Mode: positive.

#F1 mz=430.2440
99.0449 6 (C5H7O2+)
102.0912 7 (C5H12NO+)
115.0390 12 (C5H7O3+ from *C(=O)CCC(=O)OC)
123.1169 24 (C9H15+)
159.0657 37 (C7H11O4+ from *CCOC(=O)CCC(=O)OC)
176.0918 5 (C7H14NO4+)
216.1236 100 (C10H18NO4+)
217.1268 12
242.1379 7
430.2445 9 (C21H36NO8+ (precursor))
ID: Likely COC(=O)CCC(=O)OCCN1C(C)(C)CC(OC(=O)CCC(=O)OC)CC1(C)C (C21H35NO8, [M+H]+). Confidence 0.78. Elutes at 3.4 min.
Structure candidates for C21H35NO8 [M+H]+, most likely first: COC(=O)CCC(=O)OCCN1C(C)(C)CC(OC(=O)CCC(=O)OC)CC1(C)C, p=0.78; something else, p=0.22

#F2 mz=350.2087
84.0806 12 (C5H10N+)
99.0436 14 (C5H7O2+)
123.1165 28 (C9H15+)
143.0952 11
145.0495 43 (C6H9O4+)
159.0662 15 (C7H11O4+ (C11H17N3 lost))
202.1070 100 (C9H16NO4+ (C9H12N2 lost))
203.1098 16
216.1236 38 (C10H18NO4+ (C8H10N2 lost))
228.1246 11
ID: Tentative composition C18H28N3O4+. This scan alone may not settle the call. Confidence 0.70. Elutes at 3.2 min.
Structure candidates for C18H27N3O4 [M+H]+, most likely first: Leu-Ala-Phe, CC(C)CC(N)C(=O)NC(C)C(=O)NC(Cc1ccccc1)C(=O)O, p=0.05; Phe-Ala-Ile, CCC(C)C(NC(=O)C(C)NC(=O)C(N)Cc1ccccc1)C(=O)O, p=0.05; Phe-Ile-Ala, CCC(C)C(NC(=O)C(N)Cc1ccccc1)C(=O)NC(C)C(=O)O, p=0.04; Ala-Phe-Leu, CC(C)CC(NC(=O)C(Cc1ccccc1)NC(=O)C(C)N)C(=O)O, p=0.03; Phe-Leu-Ala, CC(C)CC(NC(=O)C(N)Cc1ccccc1)C(=O)NC(C)C(=O)O, p=0.03; something else, p=0.80

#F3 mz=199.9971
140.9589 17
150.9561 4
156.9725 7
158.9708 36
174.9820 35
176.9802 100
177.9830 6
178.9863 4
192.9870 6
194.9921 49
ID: Likely inorganic or metal-containing ion. Confidence 0.80. Elutes at 4.8 min.

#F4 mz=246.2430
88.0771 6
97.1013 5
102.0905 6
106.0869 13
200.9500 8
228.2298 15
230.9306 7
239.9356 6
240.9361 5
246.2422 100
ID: The ion is C14H32NO2+. This scan alone may not settle the call. Elutes at 4.5 min.

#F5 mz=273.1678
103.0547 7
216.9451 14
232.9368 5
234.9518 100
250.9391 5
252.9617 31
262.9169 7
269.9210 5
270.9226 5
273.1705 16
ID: Likely inorganic or metal-containing ion. Confidence 0.80. Elutes at 3.3 min.

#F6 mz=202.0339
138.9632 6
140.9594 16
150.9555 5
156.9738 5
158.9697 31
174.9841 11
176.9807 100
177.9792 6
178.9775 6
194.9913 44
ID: Likely inorganic or metal-containing ion. Confidence 0.80. Elutes at 3.8 min.

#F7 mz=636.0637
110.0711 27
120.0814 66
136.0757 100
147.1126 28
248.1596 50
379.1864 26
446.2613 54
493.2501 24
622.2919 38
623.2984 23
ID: No confident match or formula. Elutes at 4.0 min.

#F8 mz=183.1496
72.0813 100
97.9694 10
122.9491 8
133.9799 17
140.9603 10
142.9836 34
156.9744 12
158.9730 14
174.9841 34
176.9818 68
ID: Tentative composition C10H19N2O+. Much of the strong signal is not assigned to this ion. Elutes at 3.6 min.

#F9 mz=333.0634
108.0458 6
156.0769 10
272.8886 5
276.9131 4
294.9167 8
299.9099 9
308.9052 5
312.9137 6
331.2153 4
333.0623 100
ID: The ion is C12H14N4NaO4S+. Another ion of the same compound would help confirm this. Elutes at 3.8 min.

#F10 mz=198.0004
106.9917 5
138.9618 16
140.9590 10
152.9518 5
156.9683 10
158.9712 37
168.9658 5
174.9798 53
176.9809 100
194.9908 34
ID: Likely inorganic or metal-containing ion. Confidence 0.80. Elutes at 4.0 min.

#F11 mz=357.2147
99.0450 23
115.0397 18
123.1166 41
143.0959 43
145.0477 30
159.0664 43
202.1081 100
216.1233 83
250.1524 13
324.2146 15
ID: Probably not a sample metabolite as such: magnesium adduct ion, MgC17H34N2O2Cl+. Confidence 0.51. Elutes at 3.4 min.

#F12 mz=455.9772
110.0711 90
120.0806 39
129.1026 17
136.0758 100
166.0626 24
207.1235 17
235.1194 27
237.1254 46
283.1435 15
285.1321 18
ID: No confident match or formula. Elutes at 3.2 min.

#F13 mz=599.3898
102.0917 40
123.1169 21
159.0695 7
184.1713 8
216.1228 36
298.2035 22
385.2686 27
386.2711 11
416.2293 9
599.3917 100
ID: Unassigned. Elutes at 3.0 min.

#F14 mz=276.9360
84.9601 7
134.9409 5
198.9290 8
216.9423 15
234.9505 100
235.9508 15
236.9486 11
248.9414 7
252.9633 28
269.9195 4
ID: Likely inorganic or metal-containing ion. Confidence 0.80. Elutes at 4.3 min.

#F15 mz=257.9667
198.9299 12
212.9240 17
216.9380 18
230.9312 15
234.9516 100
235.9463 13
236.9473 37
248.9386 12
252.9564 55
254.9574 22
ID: Likely inorganic or metal-containing ion. Confidence 0.80. Elutes at 2.9 min.

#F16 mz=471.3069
102.0910 100 (C5H12NO+)
123.1172 45 (C9H15+)
124.1209 5
128.1078 8 (C7H14NO+)
184.1684 8
372.8779 5
424.3022 7
428.8481 6
446.8538 11
471.3105 47 (C24H43N2O7+ (precursor))
ID: Ion C24H43N2O7+, likely [M+H]+ of C24H42N2O7; structure open. Confidence 0.78. Elutes at 4.7 min.

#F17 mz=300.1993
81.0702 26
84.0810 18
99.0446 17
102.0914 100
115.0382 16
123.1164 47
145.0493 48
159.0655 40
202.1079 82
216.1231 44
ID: Probably not a sample metabolite as such: magnesium adduct ion, MgC12H31NO4Na+. Confidence 0.56. Elutes at 2.9 min.

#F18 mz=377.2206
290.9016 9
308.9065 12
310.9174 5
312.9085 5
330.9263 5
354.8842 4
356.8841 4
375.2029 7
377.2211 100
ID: Tentative composition C22H30N2NaO2+. This scan alone may not settle the call. Elutes at 5.0 min.

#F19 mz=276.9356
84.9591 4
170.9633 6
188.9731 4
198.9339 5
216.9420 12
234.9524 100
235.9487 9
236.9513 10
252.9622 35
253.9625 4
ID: Likely inorganic or metal-containing ion. Confidence 0.80. Elutes at 3.1 min.

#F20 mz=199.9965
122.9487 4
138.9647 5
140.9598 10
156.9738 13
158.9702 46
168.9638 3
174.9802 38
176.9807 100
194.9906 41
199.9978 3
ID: Likely inorganic or metal-containing ion. Confidence 0.80. Elutes at 3.2 min.

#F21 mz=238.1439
109.0639 6
121.0881 4
135.1050 5
136.1126 20 (C9H14N+ (C4H6O3 lost))
148.0770 7
149.0881 5
150.1292 7
178.1224 100 (C11H16NO+ (C2H4O2 lost))
179.1280 6
238.1421 13 (C13H20NO3+ (precursor))
ID: Ion C13H20NO3+, likely [M+H]+ of C13H19NO3; structure open. Confidence 0.85. Elutes at 4.9 min.

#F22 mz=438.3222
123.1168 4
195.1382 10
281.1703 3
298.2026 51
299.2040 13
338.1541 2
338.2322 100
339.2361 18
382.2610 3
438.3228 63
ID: Candidate ion formulas, none certain: C25H44NO5+ 0.77. If C25H44NO5+: peaks explained: 338.2322 C19H32NO4+, 298.2026 C16H28NO4+, 195.1382 C12H19O2+, 123.1168 C9H15+. Elutes at 4.5 min.

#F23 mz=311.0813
92.0498 18 (C6H6N+ from *c1ccc(N)cc1)
108.0447 33 (C6H6NO+)
154.0613 10 (C6H8N3O2+ from *Nc1cc(OC)nc(OC)n1)
155.0693 8
156.0115 42 (C6H6NO2S+ from *S(=O)(=O)c1ccc(N)cc1)
156.0771 100 (C6H10N3O2+ from *Nc1cc(OC)nc(OC)n1)
157.0794 6
218.0234 8 (C6H8N3O4S+ from *S(=O)(=O)Nc1cc(OC)nc(OC)n1)
245.1039 12 (C12H13N4O2+ (H2O2S lost))
311.0815 22 (C12H15N4O4S+ (precursor))
ID: Likely Sulfadimethoxine, COc1cc(NS(=O)(=O)c2ccc(N)cc2)nc(OC)n1 (C12H14N4O4S, [M+H]+). Likely class: Benzene and substituted derivatives. Confidence 0.79. Elutes at 3.8 min.
Structure candidates for C12H14N4O4S [M+H]+, most likely first: Sulfadimethoxine, COc1cc(NS(=O)(=O)c2ccc(N)cc2)nc(OC)n1, p=0.79; sulphamoprine, COc1cc(OC)nc(NS(=O)(=O)c2ccc(N)cc2)n1, p=0.09; Sulfadoxine, COc1ncnc(NS(=O)(=O)c2ccc(N)cc2)c1OC, p=0.05; something else, p=0.07

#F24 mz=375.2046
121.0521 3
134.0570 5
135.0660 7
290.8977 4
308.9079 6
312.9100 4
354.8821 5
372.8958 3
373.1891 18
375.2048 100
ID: The ion is C22H28N2NaO2+. Another ion of the same compound would help confirm this. Elutes at 4.7 min.

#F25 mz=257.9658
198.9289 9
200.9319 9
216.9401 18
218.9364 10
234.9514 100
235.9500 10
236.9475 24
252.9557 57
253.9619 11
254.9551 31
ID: Likely inorganic or metal-containing ion. Confidence 0.80. Elutes at 3.4 min.

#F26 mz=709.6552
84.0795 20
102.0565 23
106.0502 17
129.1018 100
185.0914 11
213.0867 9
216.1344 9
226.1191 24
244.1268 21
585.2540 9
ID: Unknown. Elutes at 3.0 min.

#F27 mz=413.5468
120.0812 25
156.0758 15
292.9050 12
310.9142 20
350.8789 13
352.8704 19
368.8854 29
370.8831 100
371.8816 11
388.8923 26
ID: Likely inorganic or metal-containing ion. Confidence 0.80. Elutes at 3.1 min.

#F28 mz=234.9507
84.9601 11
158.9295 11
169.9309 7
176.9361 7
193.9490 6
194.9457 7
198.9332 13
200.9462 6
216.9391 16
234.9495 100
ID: Likely inorganic or metal-containing ion. Confidence 0.80. Elutes at 2.8 min.

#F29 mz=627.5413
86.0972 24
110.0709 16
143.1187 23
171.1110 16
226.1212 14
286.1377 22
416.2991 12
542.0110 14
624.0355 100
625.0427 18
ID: No confident match or formula. Elutes at 4.0 min.

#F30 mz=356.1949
164.1087 10
194.9099 3
230.9328 5
245.1202 2
248.9404 3
262.9210 4
266.9432 3
271.1424 43 (C14H20N2NaO2+ (C4H7NO lost))
272.1466 8
356.1955 100 (C18H27N3NaO3+ (precursor))
ID: Ion C18H27N3NaO3+, likely [M+Na]+ of C18H27N3O3; structure open. Another ion of the same compound would help confirm this. Confidence 0.85. Elutes at 3.0 min.

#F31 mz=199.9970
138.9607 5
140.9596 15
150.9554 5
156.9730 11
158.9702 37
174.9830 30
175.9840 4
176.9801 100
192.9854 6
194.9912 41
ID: Likely inorganic or metal-containing ion. Confidence 0.80. Elutes at 4.2 min.

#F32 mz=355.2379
98.0605 28 (C5H8NO+)
117.0700 11 (C9H9+)
124.0760 70 (C7H10NO+)
129.0690 16
157.1018 35 (C12H13+ (C10H18N2O2 lost))
159.1169 67 (C12H15+ (C10H16N2O2 lost))
185.1318 100 (C14H17+ (C8H14N2O2 lost))
186.1385 13
270.1816 17
355.2399 8 (C22H31N2O2+ (precursor))
ID: Tentative composition C22H31N2O2+. Confidence 0.77. Elutes at 5.1 min.

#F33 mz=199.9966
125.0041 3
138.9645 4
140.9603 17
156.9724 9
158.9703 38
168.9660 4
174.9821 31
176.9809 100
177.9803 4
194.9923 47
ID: Likely inorganic or metal-containing ion. Confidence 0.80. Elutes at 3.9 min.

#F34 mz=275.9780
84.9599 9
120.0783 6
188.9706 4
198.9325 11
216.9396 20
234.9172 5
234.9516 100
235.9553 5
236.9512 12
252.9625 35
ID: Likely inorganic or metal-containing ion. Confidence 0.80. Elutes at 3.3 min.

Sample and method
Organism or sample type: Mus musculus
Acquired on: impact
Preparation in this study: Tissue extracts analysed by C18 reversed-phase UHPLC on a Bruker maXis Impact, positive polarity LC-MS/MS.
Method: C18 RP-UHPLC positive maXis Impact
Material: cervix
MassIVE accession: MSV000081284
